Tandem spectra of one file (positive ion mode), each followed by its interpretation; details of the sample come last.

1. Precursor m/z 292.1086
144.045 100.00 "C9H6NO+" / 149.071 68.60 "C8H9N2O+" / 292.109 41.80 "C17H14N3O2+ (precursor)" / 145.049 10.81 / 130.066 9.60 "C9H8N+" / 150.075 6.36 / 246.103 6.07 "C16H12N3+ (loss of CH2O2)" / 146.061 5.50 "C9H8NO+" / 249.138 5.15 / 219.092 4.94 "C15H11N2+ (loss of C2H3NO2)" / 263.117 4.66 / 193.064 4.22 "C14H9O+ (loss of C3H5N3O)" / 147.081 4.04 / 188.070 3.83 / 274.100 3.41 / 275.080 3.27 / 144.080 3.13 / 94.066 3.00
Annotation: Likely formula C17H13N3O2 ([M+H]+, ion C17H14N3O2+). (p = 0.85). RT 880 s.
Ranked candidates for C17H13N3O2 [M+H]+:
  1H-benzimidazol-2-ylmethyl 1H-indole-3-carboxylate, O=C(OCc1nc2ccccc2[nH]1)c1c[nH]c2ccccc12: 0.19
  O=C(C(=O)c1c[nH]c2ccccc12)C1=CC2C=NNC2C=C1: 0.09
  something else: 0.72

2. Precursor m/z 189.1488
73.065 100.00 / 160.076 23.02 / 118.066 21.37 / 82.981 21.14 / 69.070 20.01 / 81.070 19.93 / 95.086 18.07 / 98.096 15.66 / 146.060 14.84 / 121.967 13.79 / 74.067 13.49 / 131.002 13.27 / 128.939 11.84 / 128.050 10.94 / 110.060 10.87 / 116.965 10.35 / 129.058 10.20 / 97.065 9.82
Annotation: Likely formula C10H20O3 ([M+H]+, ion C10H21O3+). RT 929 s.

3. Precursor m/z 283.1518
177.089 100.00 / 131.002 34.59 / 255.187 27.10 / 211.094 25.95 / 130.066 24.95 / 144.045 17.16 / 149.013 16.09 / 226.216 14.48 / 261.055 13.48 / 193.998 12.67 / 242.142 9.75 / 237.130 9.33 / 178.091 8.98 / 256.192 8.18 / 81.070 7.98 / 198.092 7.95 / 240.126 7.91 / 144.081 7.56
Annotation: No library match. Formula: undetermined. Small ions: 144.081 C10H10N+, 130.066 C9H8N+, 81.070 C6H9+. Commonly read as 130.066 (indole methylene), though other structures fit. RT 874 s.

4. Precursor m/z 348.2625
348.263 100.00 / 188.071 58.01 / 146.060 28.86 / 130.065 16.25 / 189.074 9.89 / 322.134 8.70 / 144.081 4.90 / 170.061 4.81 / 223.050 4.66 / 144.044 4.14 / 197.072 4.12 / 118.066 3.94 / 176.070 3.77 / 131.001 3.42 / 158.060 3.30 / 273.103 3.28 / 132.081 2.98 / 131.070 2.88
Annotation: Tentative composition C18H35N3NaO2+. Another ion of the same compound would help confirm this. RT 909 s.

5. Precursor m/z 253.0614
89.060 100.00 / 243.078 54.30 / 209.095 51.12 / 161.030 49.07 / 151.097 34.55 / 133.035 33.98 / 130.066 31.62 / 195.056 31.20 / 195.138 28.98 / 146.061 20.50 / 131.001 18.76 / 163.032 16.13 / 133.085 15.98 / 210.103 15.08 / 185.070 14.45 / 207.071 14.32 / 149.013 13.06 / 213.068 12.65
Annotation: Tentative composition C14H9N2O3+. Another ion of the same compound would help confirm this. Some main peaks are unassigned, so the spectrum may be mixed. RT 887 s.

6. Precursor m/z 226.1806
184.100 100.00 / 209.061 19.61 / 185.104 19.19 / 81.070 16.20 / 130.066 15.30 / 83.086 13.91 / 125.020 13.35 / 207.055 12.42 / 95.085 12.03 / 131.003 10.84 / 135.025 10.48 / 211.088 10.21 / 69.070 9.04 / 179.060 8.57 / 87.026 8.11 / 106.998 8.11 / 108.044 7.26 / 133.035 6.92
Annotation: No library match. Formula: undetermined. Small ions: 95.085 C7H11+, 83.086 C6H11+, 81.070 C6H9+, 69.070 C5H9+. RT 895 s.

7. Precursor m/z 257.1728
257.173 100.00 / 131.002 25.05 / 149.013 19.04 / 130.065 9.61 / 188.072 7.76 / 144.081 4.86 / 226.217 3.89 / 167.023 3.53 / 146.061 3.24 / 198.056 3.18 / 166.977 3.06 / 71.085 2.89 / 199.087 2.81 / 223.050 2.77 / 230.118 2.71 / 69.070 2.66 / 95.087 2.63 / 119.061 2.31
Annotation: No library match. Formula: undetermined. Small ions: 119.061 C7H7N2+, 71.085 C5H11+. RT 886 s.

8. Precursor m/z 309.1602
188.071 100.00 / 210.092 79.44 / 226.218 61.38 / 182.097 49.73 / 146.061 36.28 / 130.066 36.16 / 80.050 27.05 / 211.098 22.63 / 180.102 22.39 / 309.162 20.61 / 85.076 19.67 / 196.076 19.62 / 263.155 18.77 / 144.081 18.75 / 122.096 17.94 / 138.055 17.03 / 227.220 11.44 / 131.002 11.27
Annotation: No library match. Formula: undetermined. Neutral losses: CH2O2 to 263.155. Small ions: 144.081 C10H10N+, 138.055 C7H8NO2+, 130.066 C9H8N+, 122.096 C8H12N+, 85.076 C4H9N2+, 80.050 C5H6N+. Commonly read as 130.066 (indole methylene), though other structures fit. RT 949 s.

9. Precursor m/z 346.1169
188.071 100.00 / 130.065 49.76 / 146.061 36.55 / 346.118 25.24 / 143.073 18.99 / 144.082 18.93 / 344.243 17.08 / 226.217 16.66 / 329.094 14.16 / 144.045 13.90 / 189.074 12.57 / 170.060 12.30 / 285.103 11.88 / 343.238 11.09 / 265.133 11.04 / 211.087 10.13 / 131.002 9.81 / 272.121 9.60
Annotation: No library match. Formula: undetermined. Small ions: 144.082 C10H10N+, 130.065 C9H8N+. Commonly read as 130.065 (indole methylene), though other structures fit. RT 926 s.

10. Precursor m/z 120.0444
92.050 100.00 "C6H6N+ (loss of CO)" / 65.039 96.04 "C5H5+ (loss of C2HNO)" / 78.985 15.44 / 120.044 12.88 "C7H6NO+ (precursor)" / 72.081 6.84 / 93.053 6.80 / 96.995 4.19 / 66.042 4.17 / 105.045 2.64 / 106.065 2.55 / 72.937 2.42 / 58.065 2.08
Annotation: Tentatively 2-Aminobenzoic acid, Nc1ccccc1C(=O)O (C7H7NO2, [M+H-H2O]+). A better scan would help confirm this. (p = 0.57). RT 914 s.
Ranked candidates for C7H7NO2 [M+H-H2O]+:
  2-Aminobenzoic acid, Nc1ccccc1C(=O)O: 0.57
  something else: 0.43

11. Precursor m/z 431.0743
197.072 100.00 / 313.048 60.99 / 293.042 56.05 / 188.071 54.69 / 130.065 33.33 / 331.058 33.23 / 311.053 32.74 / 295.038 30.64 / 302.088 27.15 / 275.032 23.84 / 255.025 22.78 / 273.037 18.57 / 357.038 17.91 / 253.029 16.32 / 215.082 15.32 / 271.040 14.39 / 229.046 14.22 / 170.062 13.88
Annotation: Reads as metal adduct ion. (p = 0.66). RT 900 s.

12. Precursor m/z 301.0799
255.075 100.00 "C12H10F3N2O+ (loss of CH2O2)" / 130.065 86.47 "C9H8N+" / 188.071 42.75 / 237.064 37.87 "C12H8F3N2+ (loss of CH2O2 + H2O)" / 170.061 18.71 / 158.084 15.14 / 256.078 13.68 / 146.061 12.62 / 142.066 9.67 "C10H8N+" / 131.069 9.40 / 94.065 8.00 "C6H8N+" / 217.058 7.38 / 189.075 6.49 / 238.067 5.04 / 228.064 3.61 / 185.072 3.48 / 144.081 3.31 / 120.045 2.71
Annotation: Tentatively O=C(O)C(Cc1c[nH]c2ccccc12)NC(=O)C(F)(F)F (C13H11F3N2O3, [M+H]+). Likely class: Carboxylic acids and derivatives. (p = 0.60). RT 901 s.
Ranked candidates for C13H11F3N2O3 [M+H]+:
  O=C(O)C(Cc1c[nH]c2ccccc12)NC(=O)C(F)(F)F: 0.60
  something else: 0.40

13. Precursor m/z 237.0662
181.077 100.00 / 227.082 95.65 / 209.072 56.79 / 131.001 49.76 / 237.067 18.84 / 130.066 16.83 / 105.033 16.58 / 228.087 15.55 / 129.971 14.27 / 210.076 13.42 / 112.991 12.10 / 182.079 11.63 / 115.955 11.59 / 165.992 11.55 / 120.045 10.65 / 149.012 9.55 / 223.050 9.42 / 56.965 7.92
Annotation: The ion is C14H9N2O2+. A better scan would help confirm this. RT 943 s.

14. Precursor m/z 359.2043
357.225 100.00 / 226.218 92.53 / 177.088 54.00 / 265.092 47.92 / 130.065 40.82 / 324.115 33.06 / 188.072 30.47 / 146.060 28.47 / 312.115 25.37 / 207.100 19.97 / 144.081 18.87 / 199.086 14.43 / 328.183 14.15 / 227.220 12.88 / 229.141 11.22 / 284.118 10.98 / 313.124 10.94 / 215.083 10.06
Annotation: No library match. Formula: undetermined. Small ions: 144.081 C10H10N+, 130.065 C9H8N+. Commonly read as 130.065 (indole methylene), though other structures fit. RT 918 s.

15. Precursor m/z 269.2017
197.108 100.00 "C13H13N2+ (loss of C5H12)" / 226.147 81.93 "C15H18N2+•" / 211.124 40.48 "C14H15N2+ (loss of C4H10)" / 131.002 18.80 / 227.151 14.72 / 198.111 13.35 / 149.013 10.03 / 177.008 9.24 / 130.066 6.76 "C9H8N+" / 212.127 6.63 / 267.186 4.10 / 223.089 3.86 / 258.067 2.63 / 222.045 2.31 / 210.129 2.17
Annotation: Likely formula C18H24N2 ([M+H]+, ion C18H25N2+). (p = 0.84). RT 919 s.
Ranked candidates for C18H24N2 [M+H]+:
  N-propyl-4-[4-(propylamino)phenyl]aniline, CCCNc1ccc(-c2ccc(NCCC)cc2)cc1: 0.16
  1-N-phenyl-4-N,4-N-dipropylbenzene-1,4-diamine, CCCN(CCC)c1ccc(Nc2ccccc2)cc1: 0.05
  something else: 0.79

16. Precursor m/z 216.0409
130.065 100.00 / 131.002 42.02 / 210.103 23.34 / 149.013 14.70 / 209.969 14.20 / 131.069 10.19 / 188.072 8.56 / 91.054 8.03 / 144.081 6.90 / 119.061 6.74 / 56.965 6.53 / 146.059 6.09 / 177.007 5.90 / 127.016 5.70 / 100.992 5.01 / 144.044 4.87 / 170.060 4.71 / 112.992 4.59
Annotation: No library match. Formula: undetermined. Small ions: 91.054 C7H7+. RT 906 s.

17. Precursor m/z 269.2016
226.147 100.00 "C15H18N2+•" / 227.151 17.87 / 197.108 12.46 "C13H13N2+ (loss of C5H12)" / 131.002 7.32 / 177.008 3.61 / 149.013 2.95 / 198.112 2.03
Annotation: Likely formula C18H24N2 ([M+H]+, ion C18H25N2+). (p = 0.86). RT 867 s.
Ranked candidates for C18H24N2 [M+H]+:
  N-propyl-4-[4-(propylamino)phenyl]aniline, CCCNc1ccc(-c2ccc(NCCC)cc2)cc1: 0.20
  1-N-phenyl-4-N,4-N-dipropylbenzene-1,4-diamine, CCCN(CCC)c1ccc(Nc2ccccc2)cc1: 0.05
  something else: 0.75

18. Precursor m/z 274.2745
274.275 100.00 "C16H36NO2+ (precursor)" / 256.264 13.66 "C16H34NO+ (loss of H2O)" / 88.076 9.70 "C4H10NO+" / 227.083 8.66 / 106.087 6.15 "C4H12NO2+" / 267.045 5.14 / 255.092 4.04 / 256.100 3.17 / 70.065 2.40 "C4H8N+" / 230.248 2.34 "C14H32NO+ (loss of C2H4O)" / 257.269 2.16 / 249.035 2.08 / 86.060 1.94 "C4H8NO+" / 209.071 1.87 / 255.077 1.85 / 102.092 1.76 "C5H12NO+" / 130.066 1.74 / 181.075 1.32
Annotation: Tentatively Lauryldiethanolamine, CCCCCCCCCCCCN(CCO)CCO or a related isomer (C16H35NO2, [M+H]+). (p = 0.58). RT 943 s.
Ranked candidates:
  Lauryldiethanolamine, CCCCCCCCCCCCN(CCO)CCO as [M+H]+: 0.58
  Palmitic acid, CCCCCCCCCCCCCCCC(=O)O as [M+NH4]+: 0.35
  something else: 0.07

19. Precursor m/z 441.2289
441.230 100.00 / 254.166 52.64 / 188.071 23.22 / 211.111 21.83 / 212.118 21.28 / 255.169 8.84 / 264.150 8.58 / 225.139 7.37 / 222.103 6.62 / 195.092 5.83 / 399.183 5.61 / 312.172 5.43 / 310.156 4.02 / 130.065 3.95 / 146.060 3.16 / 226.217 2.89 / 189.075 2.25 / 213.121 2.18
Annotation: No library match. Formula: undetermined. Neutral losses: C3H6 to 399.183. Small ions: 130.065 C9H8N+. RT 946 s.

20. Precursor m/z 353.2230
310.168 100.00 "C19H22N2O2+•" / 253.134 75.63 "C16H17N2O+" / 311.172 25.44 / 254.138 12.19 / 144.045 5.10 "C9H6NO+" / 295.181 4.04 "C19H23N2O+ (loss of C3H6O)" / 226.148 3.62 / 223.049 3.38 / 312.175 2.70 / 188.071 2.09
Annotation: Tentative composition C22H29N2O2+. (p = 0.85). RT 867 s.

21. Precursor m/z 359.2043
177.089 100.00 "C7H9N6+" / 207.100 32.79 "C10H13N3O2+•" / 312.114 10.21 / 178.092 9.70 / 130.066 6.87 "C9H8N+" / 188.071 6.22 "C11H10NO2+" / 253.142 5.81 "C10H17N6O2+" / 316.108 5.19 / 144.080 4.90 "C10H10N+" / 146.061 4.71 "C9H8NO+" / 208.102 4.11 / 144.045 3.70 / 285.104 3.57 / 215.084 2.43 / 226.218 2.36 / 131.002 2.28 / 284.120 2.23 / 295.086 2.07
Annotation: The ion is C14H27N6O5+. Likely class: Organonitrogen compounds. A better scan would help confirm this. (p = 0.92). RT 872 s.
Ranked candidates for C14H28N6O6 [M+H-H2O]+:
  COCN(CO)c1nc(N(COC)COC)nc(N(COC)COC)n1: 0.30
  something else: 0.70

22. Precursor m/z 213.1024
136.064 100.00 "C7H8N2O+•" / 213.103 96.92 "C13H13N2O+ (precursor)" / 184.100 27.32 "C12H12N2+•" / 92.050 23.47 "C6H6N+" / 183.092 22.68 "C12H11N2+ (loss of CH2O)" / 108.069 21.40 "C6H8N2+•" / 107.061 18.63 "C6H7N2+" / 211.087 17.50 / 93.057 10.80 "C6H7N+•" / 185.107 10.46 "C12H13N2+ (loss of CO)" / 193.076 7.93 / 137.066 6.59 / 168.082 6.51 "C12H10N+ (loss of CH3NO)" / 135.055 6.43 "C7H7N2O+ (loss of C6H6)" / 109.052 5.13 / 70.065 3.97 / 169.077 3.73 / 169.088 3.69
Annotation: Tentatively N-(4-anilinophenyl)formamide, O=CNc1ccc(Nc2ccccc2)cc1 (C13H12N2O, [M+H]+). Likely class: Benzene and substituted derivatives. (p = 0.60). RT 932 s.
Ranked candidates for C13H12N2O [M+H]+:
  N-(4-anilinophenyl)formamide, O=CNc1ccc(Nc2ccccc2)cc1: 0.60
  something else: 0.40

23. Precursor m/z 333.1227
259.086 100.00 "C17H11N2O+ (loss of C3H6O2)" / 277.097 36.69 "C17H13N2O2+ (loss of C3H4O)" / 241.076 35.77 / 144.045 25.76 "C9H6NO+" / 151.008 16.64 / 260.090 12.19 / 227.060 11.87 / 313.098 11.38 / 186.055 10.47 "C11H8NO2+" / 209.049 9.77 / 131.002 9.19 / 263.006 8.58 / 331.201 7.70 / 244.994 7.42 / 169.019 6.65 / 242.079 6.13 / 245.071 5.55 "C16H9N2O+ (loss of C4H8O2)" / 330.198 5.54
Annotation: Likely formula C20H16N2O3 ([M+H]+, ion C20H17N2O3+). (p = 0.83). RT 891 s.

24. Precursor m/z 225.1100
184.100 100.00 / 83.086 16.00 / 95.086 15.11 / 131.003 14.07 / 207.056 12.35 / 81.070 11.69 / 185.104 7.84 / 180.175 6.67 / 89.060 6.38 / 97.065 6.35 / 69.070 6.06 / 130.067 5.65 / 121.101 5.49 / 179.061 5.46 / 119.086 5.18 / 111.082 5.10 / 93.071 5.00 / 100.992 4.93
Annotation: Tentative composition C10H18NaO4+. The call may need more than this one scan. Some main peaks are unassigned, so the spectrum may be mixed. RT 894 s.

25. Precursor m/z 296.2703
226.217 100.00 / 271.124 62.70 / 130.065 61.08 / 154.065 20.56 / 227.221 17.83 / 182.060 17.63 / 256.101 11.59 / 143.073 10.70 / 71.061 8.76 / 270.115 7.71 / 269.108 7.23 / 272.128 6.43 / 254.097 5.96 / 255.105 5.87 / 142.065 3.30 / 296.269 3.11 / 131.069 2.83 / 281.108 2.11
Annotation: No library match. Formula: undetermined. Small ions: 71.061 C3H7N2+. RT 923 s.

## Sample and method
Mass spectrometer: maXis
Study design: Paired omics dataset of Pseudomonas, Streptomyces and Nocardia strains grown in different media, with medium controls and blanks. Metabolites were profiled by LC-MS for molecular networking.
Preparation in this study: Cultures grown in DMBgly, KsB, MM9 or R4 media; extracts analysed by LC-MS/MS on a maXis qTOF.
Sample metadata: run type: medium control; medium: DMBgly
Project: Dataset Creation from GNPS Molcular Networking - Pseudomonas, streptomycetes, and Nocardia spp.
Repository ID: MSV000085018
